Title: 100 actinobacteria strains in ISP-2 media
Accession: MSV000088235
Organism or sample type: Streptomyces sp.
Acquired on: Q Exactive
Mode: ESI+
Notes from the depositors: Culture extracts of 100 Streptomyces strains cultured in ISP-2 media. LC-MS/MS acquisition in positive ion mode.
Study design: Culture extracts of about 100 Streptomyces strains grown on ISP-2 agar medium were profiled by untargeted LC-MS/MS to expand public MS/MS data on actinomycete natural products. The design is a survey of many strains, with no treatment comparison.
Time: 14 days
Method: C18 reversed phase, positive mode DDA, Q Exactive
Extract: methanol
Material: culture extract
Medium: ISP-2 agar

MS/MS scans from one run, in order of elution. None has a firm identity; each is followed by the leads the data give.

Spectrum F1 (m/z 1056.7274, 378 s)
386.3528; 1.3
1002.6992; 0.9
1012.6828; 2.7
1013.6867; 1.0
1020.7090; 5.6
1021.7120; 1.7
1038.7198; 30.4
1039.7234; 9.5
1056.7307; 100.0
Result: Neutral losses: 2 H2O to 1020.7090. Assigned ions: 1038.7198 C56H100N3O14+, 1020.7090 C56H98N3O13+, 386.3528 C25H44N3+. Tentatively Amycin B, CNC(=N)NCCCC=CCCCC(C)CC(C)C1OC(=O)C(C)C(O)C=CC(C)C(O)CC(O)C(C)C(O)CCC(C)C(O)CC2(O)OC(CC(O)CC(O)CC(O)C(C)C(O)C=CC=CC1C)CC(O)C2O or a related isomer (C56H101N3O15, [M+H]+).
Chance of each structure for C56H101N3O15 [M+H]+: 0.18 Amycin B, CNC(=N)NCCCC=CCCCC(C)CC(C)C1OC(=O)C(C)C(O)C=CC(C)C(O)CC(O)C(C)C(O)CCC(C)C(O)CC2(O)OC(CC(O)CC(O)CC(O)C(C)C(O)C=CC=CC1C)CC(O)C2O; 0.04 CN=C(N)NCCCC=CCCCC(C)CC(C)C1OC(=O)C(C)C(O)C=CC(C)C(O)C(C)C(O)C(C)C(O)CCCC(O)CC2(O)OC(CC(O)CC(O)CC(O)C(C)C(O)C=CC=CC1C)CC(O)C2O; 0.78 other

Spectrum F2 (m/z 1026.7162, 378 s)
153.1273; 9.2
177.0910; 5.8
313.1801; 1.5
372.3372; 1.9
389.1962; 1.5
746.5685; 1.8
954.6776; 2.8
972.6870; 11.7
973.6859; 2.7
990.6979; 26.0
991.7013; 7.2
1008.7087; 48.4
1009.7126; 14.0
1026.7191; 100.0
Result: Neutral losses: 2 H2O to 990.6979, 3 H2O to 972.6870. Fragments with one fitting formula: 153.1273 C10H17O+. No confident formula. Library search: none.

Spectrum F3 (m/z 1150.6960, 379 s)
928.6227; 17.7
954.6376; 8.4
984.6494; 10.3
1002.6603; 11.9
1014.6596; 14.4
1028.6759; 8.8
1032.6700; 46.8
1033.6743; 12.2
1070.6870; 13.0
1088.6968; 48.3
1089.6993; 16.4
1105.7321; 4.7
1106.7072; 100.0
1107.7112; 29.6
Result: Neutral losses: CO2 to 1106.7072. Ion C58H101N3NaO18+, likely [M+Na]+ of C58H101N3O18; structure open. This ion alone may not settle the call.

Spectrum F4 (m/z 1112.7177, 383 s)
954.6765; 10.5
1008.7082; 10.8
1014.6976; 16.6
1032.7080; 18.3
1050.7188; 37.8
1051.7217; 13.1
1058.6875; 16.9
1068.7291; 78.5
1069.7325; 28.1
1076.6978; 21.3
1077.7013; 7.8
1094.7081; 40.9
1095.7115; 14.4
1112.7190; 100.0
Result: Neutral losses: H2O to 1094.7081, 2 H2O to 1076.6978, CO2 to 1068.7291, 3 H2O to 1058.6875. No confident formula. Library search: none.

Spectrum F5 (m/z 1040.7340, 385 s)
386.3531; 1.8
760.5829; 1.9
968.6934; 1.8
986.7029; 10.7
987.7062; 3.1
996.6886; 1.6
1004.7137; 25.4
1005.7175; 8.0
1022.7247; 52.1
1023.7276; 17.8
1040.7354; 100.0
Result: Neutral losses: H2O to 1022.7247, 2 H2O to 1004.7137, 3 H2O to 986.7029. No confident formula. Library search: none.

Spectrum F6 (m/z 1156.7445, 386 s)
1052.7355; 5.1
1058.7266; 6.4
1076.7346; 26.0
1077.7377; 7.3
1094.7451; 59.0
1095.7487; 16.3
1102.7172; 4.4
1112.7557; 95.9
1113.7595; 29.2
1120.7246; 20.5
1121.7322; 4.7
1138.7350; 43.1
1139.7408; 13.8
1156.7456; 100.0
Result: Neutral losses: H2O to 1138.7350, 2 H2O to 1120.7246, CO2 to 1112.7557. Fragment formulas: 1112.7557 C59H106N3O16+, 1094.7451 C59H104N3O15+. Tentatively N'-Methylniphimycin, CN=C(NC)NCCCC=CCCCC(C)CC(C)C1OC(=O)C(C)C(O)C=CC(C)C(O)CC(O)C(C)C(O)CCC(C)C(O)CC2(O)OC(CC(OC(=O)CC(=O)O)CC(O)CC(O)C(C)C(O)C=CC=CC1C)CC(O)C2O or a related isomer (C60H105N3O18, [M+H]+).
Chance of each structure for C60H105N3O18 [M+H]+: 0.19 17-O-methylniphimycin, CN=C(N)NCCCC=CCCCC(C)CC(C)C1OC(=O)C(C)C(O)C=CC(C)C(O)CC(O)C(C)C(O)CCC(C)C(O)CC2(OC)OC(CC(OC(=O)CC(=O)O)CC(O)CC(O)C(C)C(O)C=CC=CC1C)CC(O)C2O; 0.16 N'-Methylniphimycin, CN=C(NC)NCCCC=CCCCC(C)CC(C)C1OC(=O)C(C)C(O)C=CC(C)C(O)CC(O)C(C)C(O)CCC(C)C(O)CC2(O)OC(CC(OC(=O)CC(=O)O)CC(O)CC(O)C(C)C(O)C=CC=CC1C)CC(O)C2O; 0.65 other

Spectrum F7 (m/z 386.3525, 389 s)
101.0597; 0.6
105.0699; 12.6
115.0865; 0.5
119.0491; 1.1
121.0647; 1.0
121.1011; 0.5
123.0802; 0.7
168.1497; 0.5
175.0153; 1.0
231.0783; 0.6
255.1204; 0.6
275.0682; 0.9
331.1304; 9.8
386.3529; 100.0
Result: Fragments with one fitting formula: 123.0802 C8H11O+, 121.0647 C8H9O+, 105.0699 C8H9+. No confident formula. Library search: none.

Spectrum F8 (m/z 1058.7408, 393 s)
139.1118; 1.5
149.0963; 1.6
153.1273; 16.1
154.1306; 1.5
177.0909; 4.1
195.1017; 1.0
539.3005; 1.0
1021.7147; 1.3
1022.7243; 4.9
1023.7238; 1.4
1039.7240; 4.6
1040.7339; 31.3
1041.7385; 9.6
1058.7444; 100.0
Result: Best ion formula, uncertain: C56H102N3O15+. The selected precursor is its M+2 isotope peak.

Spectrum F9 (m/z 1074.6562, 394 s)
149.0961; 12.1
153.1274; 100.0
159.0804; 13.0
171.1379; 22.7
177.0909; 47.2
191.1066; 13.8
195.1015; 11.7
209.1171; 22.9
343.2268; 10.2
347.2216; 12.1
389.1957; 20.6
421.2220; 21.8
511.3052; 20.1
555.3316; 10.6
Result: Fragments with one fitting formula: 171.1379 C10H19O2+, 153.1274 C10H17O+, 149.0961 C10H13O+. No confident formula. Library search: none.

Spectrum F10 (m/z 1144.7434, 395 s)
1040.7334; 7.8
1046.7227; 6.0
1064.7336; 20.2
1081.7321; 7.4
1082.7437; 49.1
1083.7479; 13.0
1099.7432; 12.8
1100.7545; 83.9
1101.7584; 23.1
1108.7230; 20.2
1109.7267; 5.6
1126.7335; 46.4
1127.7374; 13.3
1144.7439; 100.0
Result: Neutral losses: H2O to 1126.7335, 2 H2O to 1108.7230, CO2 to 1100.7545. No confident formula. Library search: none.

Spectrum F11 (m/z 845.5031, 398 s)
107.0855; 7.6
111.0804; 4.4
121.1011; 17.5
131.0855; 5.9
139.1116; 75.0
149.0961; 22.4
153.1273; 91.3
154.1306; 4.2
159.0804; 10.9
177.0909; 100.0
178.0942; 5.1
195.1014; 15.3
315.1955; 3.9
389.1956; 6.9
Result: Fragments: 177.0909 C11H13O2+, 153.1273 C10H17O+, 139.1116 C9H15O+. Best ion formula, uncertain: C47H73O13+.

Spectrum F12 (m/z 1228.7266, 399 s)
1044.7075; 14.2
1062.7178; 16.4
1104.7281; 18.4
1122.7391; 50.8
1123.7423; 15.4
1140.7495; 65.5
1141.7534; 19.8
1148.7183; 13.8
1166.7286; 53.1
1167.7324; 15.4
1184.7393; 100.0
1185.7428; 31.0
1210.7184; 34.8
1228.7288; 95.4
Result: Neutral losses: H2O to 1210.7184, CO2 to 1184.7393. Assigned ions: 1184.7393 C61H106N3O19+, 1166.7286 C61H104N3O18+, 1140.7495 C60H106N3O17+, 1122.7391 C60H104N3O16+. Tentatively Niphimycin E, CNC(=N)NCCCC=CCCCC(C)CC(C)C1OC(=O)C(C)C(O)C=CC(C)C(O)CC(O)C(C)C(O)CCC(C)C(OC(=O)CC(=O)O)CC2(O)OC(CC(OC(=O)CC(=O)O)CC(O)CC(O)C(C)C(O)C=CC=CC1C)CC(O)C2O or a related isomer (C62H105N3O21, [M+H]+).
Chance of each structure for C62H105N3O21 [M+H]+: 0.16 19-O-malonylniphimycin, CNC(=N)NCCCC=CCCCC(C)CC(C)C1OC(=O)C(C)C(O)C=CC(C)C(O)CC(O)C(C)C(O)CCC(C)C(O)CC2(O)OC(CC(OC(=O)CC(=O)O)CC(O)CC(O)C(C)C(O)C=CC=CC1C)CC(OC(=O)CC(=O)O)C2O; 0.09 Niphimycin D, CN=C(N)NCCCC=CCCCC(C)CC(C)C1OC(=O)C(C)C(O)C=CC(C)C(O)CC(O)C(C)C(O)CCC(C)C(O)CC2(O)OC(CC(O)CC(OC(=O)CC(=O)O)CC(O)C(C)C(O)C=CC=CC1C)CC(OC(=O)CC(=O)O)C2O; 0.04 Niphimycin E, CNC(=N)NCCCC=CCCCC(C)CC(C)C1OC(=O)C(C)C(O)C=CC(C)C(O)CC(O)C(C)C(O)CCC(C)C(OC(=O)CC(=O)O)CC2(O)OC(CC(OC(=O)CC(=O)O)CC(O)CC(O)C(C)C(O)C=CC=CC1C)CC(O)C2O; 0.03 CNC(=N)NCCCC=CCCCC(C)CC(C)C1OC(=O)C(C)C(O)C=CC(C)C(O)CC(O)C(C)C(O)CCC(C)C(O)CC2(O)OC(CC(OC(=O)CC(=O)O)CC(O)CC(O)C(C)C(O)C=CC=CC1C)CC(O)C2OC(=O)CC(=O)O; 0.68 other

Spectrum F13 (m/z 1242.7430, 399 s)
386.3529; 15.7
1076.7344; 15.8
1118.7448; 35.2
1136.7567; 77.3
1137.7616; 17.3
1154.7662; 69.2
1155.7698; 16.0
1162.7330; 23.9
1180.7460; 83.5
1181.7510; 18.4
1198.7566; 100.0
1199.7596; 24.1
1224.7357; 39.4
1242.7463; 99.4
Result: Neutral losses: H2O to 1224.7357, CO2 to 1198.7566. No confident formula. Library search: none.

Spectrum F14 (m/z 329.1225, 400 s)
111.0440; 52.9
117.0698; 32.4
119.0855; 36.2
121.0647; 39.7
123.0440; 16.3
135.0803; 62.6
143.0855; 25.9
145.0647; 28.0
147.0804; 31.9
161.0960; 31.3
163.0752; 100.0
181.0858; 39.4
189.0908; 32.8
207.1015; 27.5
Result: Main product ions: 163.0752 C10H11O2+, 135.0803 C9H11O+, 121.0647 C8H9O+, 111.0440 C6H7O2+. Ion C15H21O8+, likely [M+H]+ of C15H20O8; structure open.

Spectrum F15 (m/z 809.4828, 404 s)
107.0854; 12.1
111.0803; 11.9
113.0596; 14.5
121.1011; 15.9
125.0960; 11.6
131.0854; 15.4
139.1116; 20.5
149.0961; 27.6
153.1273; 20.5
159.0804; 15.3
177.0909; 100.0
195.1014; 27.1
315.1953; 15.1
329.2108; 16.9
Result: Fragments with one fitting formula: 153.1273 C10H17O+, 149.0961 C10H13O+, 139.1116 C9H15O+, 131.0854 C10H11+, 121.1011 C9H13+, 113.0596 C6H9O2+, 111.0803 C7H11O+, 107.0854 C8H11+. No confident formula. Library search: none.

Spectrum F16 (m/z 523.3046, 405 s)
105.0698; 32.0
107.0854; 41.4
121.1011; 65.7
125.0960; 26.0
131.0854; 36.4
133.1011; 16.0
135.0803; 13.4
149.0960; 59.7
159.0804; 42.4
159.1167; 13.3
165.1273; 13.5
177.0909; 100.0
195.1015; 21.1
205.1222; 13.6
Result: Fragments: 177.0909 C11H13O2+, 159.0804 C11H11O+, 149.0960 C10H13O+, 131.0854 C10H11+, 121.1011 C9H13+, 107.0854 C8H11+. Best ion formula, uncertain: C32H43O6+.

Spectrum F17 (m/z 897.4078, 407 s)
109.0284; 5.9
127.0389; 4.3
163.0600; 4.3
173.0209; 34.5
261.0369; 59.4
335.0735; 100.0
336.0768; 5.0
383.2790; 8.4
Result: Best ion formula, uncertain: C37H70O22P+.
Chance of each structure for C37H69O22P [M+H]+: 0.37 LPIM2(16:0/0:0), CCCCCCCCCCCCCCCC(=O)OCC(O)COP(=O)(O)OC1C(OC2OC(CO)C(O)C(O)C2O)C(O)C(O)C(O)C1OC1OC(CO)C(O)C(O)C1O; 0.63 other

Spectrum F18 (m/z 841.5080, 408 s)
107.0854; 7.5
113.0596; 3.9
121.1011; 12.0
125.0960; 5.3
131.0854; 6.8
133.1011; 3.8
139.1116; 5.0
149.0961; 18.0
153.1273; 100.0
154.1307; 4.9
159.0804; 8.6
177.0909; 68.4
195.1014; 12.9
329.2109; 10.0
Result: Fragments: 177.0909 C11H13O2+, 153.1273 C10H17O+. Best ion formula, uncertain: C48H73O12+.
Chance of each structure for C48H76O14 [M+H-2H2O]+: 0.32 CCC(C=CC(=O)C(C)C(O)C(C)C1OC(=O)C=CC=CC(C)C(C(C)C(O)C(C)C2(O)CC(OC3CC(O)C(O)C(C)O3)C(CC)C(C)O2)OC(=O)C=CC=CC1C)C(C)O; 0.68 other

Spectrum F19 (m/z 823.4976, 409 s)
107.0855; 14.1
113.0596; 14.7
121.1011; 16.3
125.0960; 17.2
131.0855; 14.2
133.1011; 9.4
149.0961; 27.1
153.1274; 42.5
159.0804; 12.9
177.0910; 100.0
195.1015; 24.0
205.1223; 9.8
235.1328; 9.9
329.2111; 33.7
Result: Fragments with one fitting formula: 153.1274 C10H17O+, 149.0961 C10H13O+, 133.1011 C10H13+, 131.0855 C10H11+, 125.0960 C8H13O+, 121.1011 C9H13+, 113.0596 C6H9O2+, 107.0855 C8H11+. No confident formula. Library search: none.

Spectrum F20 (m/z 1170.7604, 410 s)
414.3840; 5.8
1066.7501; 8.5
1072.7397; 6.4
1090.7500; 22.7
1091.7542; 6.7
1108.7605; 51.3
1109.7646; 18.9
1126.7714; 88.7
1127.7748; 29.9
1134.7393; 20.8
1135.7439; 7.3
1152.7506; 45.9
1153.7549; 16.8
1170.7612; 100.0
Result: Neutral losses: H2O to 1152.7506, 2 H2O to 1134.7393, CO2 to 1126.7714. No confident formula. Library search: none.

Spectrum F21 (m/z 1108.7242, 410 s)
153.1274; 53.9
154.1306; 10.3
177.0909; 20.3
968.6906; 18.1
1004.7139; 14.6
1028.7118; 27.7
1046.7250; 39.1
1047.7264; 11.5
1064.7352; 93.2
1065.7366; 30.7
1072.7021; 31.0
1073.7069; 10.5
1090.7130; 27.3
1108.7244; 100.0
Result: Neutral losses: H2O to 1090.7130, 2 H2O to 1072.7021, CO2 to 1064.7352. Fragments with one fitting formula: 153.1274 C10H17O+. No confident formula. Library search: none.

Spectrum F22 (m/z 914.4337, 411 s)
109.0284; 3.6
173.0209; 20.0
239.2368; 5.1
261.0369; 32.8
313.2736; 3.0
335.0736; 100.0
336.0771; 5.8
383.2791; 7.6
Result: Assigned ions: 383.2791 C22H39O5+, 335.0736 C9H20O11P+, 261.0369 C6H14O9P+, 239.2368 C16H31O+, 173.0209 C3H10O6P+. Best ion formula, uncertain: C37H73NO22P+.
Chance of each structure for C37H69O22P [M+NH4]+: 0.19 LPIM2(16:0/0:0), CCCCCCCCCCCCCCCC(=O)OCC(O)COP(=O)(O)OC1C(OC2OC(CO)C(O)C(O)C2O)C(O)C(O)C(O)C1OC1OC(CO)C(O)C(O)C1O; 0.81 other

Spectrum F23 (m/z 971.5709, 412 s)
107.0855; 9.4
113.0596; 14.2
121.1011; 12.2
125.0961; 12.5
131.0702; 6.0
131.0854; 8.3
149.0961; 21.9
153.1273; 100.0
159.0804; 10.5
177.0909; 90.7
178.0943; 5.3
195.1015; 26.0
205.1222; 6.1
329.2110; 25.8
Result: Tentatively CCC1C(C)OC(C(C)C(O)C(C)C2OC(=O)C=CC=CC(C)C(C(C)C(O)C(C)C3(O)CC(OC4CC(O)C(O)C(C)O4)C(CC)C(C)O3)OC(=O)C=CC=CC2C)=CC1OC1CC(O)C(O)C(C)O1 or a related isomer (C54H86O17, [M+H-2H2O]+).

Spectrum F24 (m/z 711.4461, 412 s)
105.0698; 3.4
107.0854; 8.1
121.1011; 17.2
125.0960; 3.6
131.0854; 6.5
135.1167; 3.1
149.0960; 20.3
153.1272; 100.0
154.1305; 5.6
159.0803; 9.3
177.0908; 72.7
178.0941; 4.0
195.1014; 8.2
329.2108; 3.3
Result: Main product ions: 177.0908 C11H13O2+, 153.1272 C10H17O+, 149.0960 C10H13O+, 121.1011 C9H13+. Tentatively CCC(C=CC(=O)C(C)C(O)C(C)C1OC(=O)C=CC=CC(C)C(C(C)C(O)C(C)C(=O)C=CC(CC)C(C)O)OC(=O)C=CC=CC1C)C(C)O or a related isomer (C42H64O10, [M+H-H2O]+).
Chance of each structure for C42H64O10 [M+H-H2O]+: 0.22 CCC(C=CC(=O)C(C)C(O)C(C)C1OC(=O)C=CC=CC(C)C(C(C)C(O)C(C)C(=O)C=CC(CC)C(C)O)OC(=O)C=CC=CC1C)C(C)O; 0.78 other

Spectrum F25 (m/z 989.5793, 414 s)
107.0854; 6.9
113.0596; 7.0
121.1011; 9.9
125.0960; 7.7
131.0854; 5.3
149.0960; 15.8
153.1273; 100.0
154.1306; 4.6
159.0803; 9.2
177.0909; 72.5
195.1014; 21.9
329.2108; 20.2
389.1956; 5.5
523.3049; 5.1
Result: Peaks explained: 329.2108 C21H29O3+, 195.1014 C11H15O3+, 177.0909 C11H13O2+, 153.1273 C10H17O+, 149.0960 C10H13O+, 121.1011 C9H13+. Ion C54H85O16+, likely [M+H-H2O]+ of C54H86O17; structure open. Class: Macrolides and analogues.
Chance of each structure for C54H88O18 [M+H-2H2O]+: 0.10 Elaiophylin, CCC1C(C)OC(O)(C(C)C(O)C(C)C2OC(=O)C=CC=CC(C)C(C(C)C(O)C(C)C3(O)CC(OC4CC(O)C(O)C(C)O4)C(CC)C(C)O3)OC(=O)C=CC=CC2C)CC1OC1CC(O)C(O)C(C)O1; 0.90 other

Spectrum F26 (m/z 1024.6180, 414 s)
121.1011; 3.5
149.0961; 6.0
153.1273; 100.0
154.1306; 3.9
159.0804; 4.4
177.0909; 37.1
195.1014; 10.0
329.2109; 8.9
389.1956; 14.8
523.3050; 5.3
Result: Main product ions: 389.1956 C22H29O6+, 195.1014 C11H15O3+, 177.0909 C11H13O2+, 153.1273 C10H17O+. Tentatively CCC1C(C)OC(C(C)C(O)C(C)C2OC(=O)C=CC=CC(C)C(C(C)C(O)C(C)C3(O)CC(OC4CC(O)C(O)C(C)O4)C(CC)C(C)O3)OC(=O)C=CC=CC2C)=CC1OC1CC(O)C(O)C(C)O1 or a related isomer (C54H86O17, [M+NH4]+).
Chance of each structure for C54H86O17 [M+NH4]+: 0.36 CCC1C(C)OC(C(C)C(O)C(C)C2OC(=O)C=CC=CC(C)C(C(C)C(O)C(C)C3(O)CC(OC4CC(O)C(O)C(C)O4)C(CC)C(C)O3)OC(=O)C=CC=CC2C)=CC1OC1CC(O)C(O)C(C)O1; 0.03 CCC1C(C)OC(O)(C(C)C(O)C(C)C2OC(=O)C=CC=CC(C)C(C(C)C(O)C(C)C(=O)OC3OC(C)C(CC)C3C3CC(O)C(O)C(C)O3)OC(=O)C=CC=CC2C)CC1C1CC(O)C(O)C(C)O1; 0.61 other

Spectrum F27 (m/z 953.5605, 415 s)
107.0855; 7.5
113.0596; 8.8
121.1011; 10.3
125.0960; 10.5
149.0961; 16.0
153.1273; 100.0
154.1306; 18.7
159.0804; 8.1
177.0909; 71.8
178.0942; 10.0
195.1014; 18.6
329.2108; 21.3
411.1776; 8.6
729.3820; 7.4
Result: Best ion formula, uncertain: C54H81O14+.

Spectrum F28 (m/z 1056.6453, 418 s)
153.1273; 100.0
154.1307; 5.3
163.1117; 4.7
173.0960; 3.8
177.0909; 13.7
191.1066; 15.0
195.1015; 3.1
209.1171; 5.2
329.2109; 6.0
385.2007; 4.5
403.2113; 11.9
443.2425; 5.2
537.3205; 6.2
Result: Main product ions: 191.1066 C12H15O2+, 153.1273 C10H17O+. Tentatively 11-O-Methylelaiophylin, CCC1C(C)OC(O)(C(C)C(O)C(C)C2OC(=O)C=CC=CC(C)C(C(C)C(O)C(C)C3(OC)CC(OC4CC(O)C(O)C(C)O4)C(CC)C(C)O3)OC(=O)C=CC=CC2C)CC1OC1CC(O)C(O)C(C)O1 or a related isomer (C55H90O18, [M+NH4]+).
Chance of each structure for C55H90O18 [M+NH4]+: 0.11 2-Methylelaiophylin, CCC1C(C)OC(O)(C(C)C(O)C(C)C2OC(=O)C=CC=CC(C)C(C(C)C(O)C(C)C3(O)CC(OC4CC(O)C(O)C(C)O4)C(CC)C(C)O3)OC(=O)C(C)=CC=CC2C)CC1OC1CC(O)C(O)C(C)O1; 0.10 11-O-Methylelaiophylin, CCC1C(C)OC(O)(C(C)C(O)C(C)C2OC(=O)C=CC=CC(C)C(C(C)C(O)C(C)C3(OC)CC(OC4CC(O)C(O)C(C)O4)C(CC)C(C)O3)OC(=O)C=CC=CC2C)CC1OC1CC(O)C(O)C(C)O1; 0.79 other

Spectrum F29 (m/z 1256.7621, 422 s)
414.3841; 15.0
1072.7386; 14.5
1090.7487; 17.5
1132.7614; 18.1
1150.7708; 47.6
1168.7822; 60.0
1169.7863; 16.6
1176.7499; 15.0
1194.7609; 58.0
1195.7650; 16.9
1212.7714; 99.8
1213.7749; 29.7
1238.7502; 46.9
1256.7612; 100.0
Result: Neutral losses: H2O to 1238.7502, CO2 to 1212.7714. No confident formula. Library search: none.
